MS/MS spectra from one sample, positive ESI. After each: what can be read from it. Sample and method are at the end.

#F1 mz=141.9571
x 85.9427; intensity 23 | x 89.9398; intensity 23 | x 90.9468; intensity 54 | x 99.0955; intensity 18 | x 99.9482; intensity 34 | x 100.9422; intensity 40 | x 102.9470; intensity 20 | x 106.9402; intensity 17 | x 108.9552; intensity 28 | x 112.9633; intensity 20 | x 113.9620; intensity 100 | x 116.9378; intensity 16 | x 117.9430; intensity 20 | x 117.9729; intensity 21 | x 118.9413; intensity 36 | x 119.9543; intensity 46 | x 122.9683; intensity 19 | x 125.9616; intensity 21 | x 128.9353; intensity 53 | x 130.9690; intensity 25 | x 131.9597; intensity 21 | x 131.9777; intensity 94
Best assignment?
Likely inorganic or metal-containing ion. This scan alone may not settle the call. Retention time: 14.8 min.

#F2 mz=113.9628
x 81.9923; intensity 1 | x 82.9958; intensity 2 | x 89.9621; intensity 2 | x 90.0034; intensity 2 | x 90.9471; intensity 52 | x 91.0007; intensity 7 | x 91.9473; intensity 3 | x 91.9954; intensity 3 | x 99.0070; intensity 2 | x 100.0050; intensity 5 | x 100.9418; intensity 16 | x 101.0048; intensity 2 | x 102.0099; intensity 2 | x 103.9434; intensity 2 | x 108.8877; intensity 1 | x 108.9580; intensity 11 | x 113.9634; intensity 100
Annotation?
Likely inorganic or metal-containing ion. Retention time: 14.8 min.

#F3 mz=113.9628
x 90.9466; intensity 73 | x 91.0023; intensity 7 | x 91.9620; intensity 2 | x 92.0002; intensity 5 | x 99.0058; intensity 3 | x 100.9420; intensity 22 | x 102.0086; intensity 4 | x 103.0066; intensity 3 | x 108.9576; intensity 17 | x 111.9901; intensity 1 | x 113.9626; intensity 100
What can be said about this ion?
Likely inorganic or metal-containing ion. Retention time: 14.8 min.

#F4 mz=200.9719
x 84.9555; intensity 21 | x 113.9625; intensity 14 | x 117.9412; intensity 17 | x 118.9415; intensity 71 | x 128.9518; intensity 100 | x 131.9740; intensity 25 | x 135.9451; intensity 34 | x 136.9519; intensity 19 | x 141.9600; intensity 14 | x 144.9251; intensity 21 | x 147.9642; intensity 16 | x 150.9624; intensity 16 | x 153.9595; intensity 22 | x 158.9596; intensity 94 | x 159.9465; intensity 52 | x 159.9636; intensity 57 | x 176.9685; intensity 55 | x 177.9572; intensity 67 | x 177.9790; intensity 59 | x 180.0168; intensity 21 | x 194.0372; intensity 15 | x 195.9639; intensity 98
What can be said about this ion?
Likely inorganic or metal-containing ion. Retention time: 14.8 min.

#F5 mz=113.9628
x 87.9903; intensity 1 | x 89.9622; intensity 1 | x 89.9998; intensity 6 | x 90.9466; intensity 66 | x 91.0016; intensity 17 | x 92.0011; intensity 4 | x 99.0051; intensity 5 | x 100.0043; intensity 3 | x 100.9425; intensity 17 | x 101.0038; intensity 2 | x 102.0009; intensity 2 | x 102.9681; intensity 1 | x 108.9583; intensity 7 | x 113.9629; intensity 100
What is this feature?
Likely inorganic or metal-containing ion. Retention time: 14.7 min.

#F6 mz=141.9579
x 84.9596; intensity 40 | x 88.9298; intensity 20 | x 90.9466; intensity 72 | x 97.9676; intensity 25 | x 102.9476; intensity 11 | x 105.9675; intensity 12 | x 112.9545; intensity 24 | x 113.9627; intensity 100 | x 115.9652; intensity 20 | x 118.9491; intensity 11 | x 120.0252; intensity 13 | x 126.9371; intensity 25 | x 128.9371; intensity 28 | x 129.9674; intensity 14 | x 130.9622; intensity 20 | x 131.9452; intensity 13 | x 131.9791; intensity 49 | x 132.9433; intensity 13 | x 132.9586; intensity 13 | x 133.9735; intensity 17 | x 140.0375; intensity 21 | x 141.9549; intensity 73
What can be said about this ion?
Likely inorganic or metal-containing ion. This scan alone may not settle the call. Retention time: 14.8 min.

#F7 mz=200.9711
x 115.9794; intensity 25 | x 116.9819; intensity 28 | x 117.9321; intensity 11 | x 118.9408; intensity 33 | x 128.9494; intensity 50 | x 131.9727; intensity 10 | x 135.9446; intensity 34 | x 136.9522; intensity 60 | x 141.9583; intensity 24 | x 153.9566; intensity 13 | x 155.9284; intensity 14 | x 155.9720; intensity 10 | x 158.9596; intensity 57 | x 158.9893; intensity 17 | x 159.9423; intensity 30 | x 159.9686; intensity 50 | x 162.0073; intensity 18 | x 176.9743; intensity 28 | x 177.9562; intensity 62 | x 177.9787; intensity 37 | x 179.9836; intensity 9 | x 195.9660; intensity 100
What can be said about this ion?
Neutral losses: C2H2O to 158.9596. Tentative composition C9H3ClNaO2+. This scan alone may not settle the call. Some main peaks are unassigned, so the spectrum may be mixed. Retention time: 14.8 min.

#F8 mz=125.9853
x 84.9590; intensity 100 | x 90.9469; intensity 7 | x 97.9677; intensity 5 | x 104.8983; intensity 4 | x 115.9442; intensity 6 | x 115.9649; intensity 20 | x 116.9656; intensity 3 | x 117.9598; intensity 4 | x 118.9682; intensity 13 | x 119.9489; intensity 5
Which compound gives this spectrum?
Likely inorganic or metal-containing ion. Retention time: 14.8 min.

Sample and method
Organism or sample type: Citrus sinensis
Acquired on: maXis 4G
Study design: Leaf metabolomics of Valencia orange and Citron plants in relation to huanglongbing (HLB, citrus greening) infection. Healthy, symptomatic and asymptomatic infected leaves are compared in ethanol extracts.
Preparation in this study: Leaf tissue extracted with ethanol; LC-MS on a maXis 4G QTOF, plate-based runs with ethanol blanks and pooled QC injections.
Strain: Valencia orange
Material: leaf
Extract: ethanol
Title: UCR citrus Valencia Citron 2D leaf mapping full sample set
